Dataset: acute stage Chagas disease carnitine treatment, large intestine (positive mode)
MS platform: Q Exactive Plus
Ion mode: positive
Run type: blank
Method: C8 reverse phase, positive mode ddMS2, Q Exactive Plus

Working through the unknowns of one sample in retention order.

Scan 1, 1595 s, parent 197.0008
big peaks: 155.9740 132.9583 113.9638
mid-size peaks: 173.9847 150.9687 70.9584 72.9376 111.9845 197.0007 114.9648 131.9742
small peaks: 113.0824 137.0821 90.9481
Reads as inorganic or metal-containing ion.

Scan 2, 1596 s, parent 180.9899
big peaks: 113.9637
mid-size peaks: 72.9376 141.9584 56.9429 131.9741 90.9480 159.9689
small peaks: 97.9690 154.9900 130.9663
Reads as inorganic or metal-containing ion.

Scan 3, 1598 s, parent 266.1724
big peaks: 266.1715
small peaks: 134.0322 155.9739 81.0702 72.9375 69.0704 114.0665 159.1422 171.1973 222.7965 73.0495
Ion formula C13H25NNaO3+; adduct and structure open. This ion alone may not settle the call.
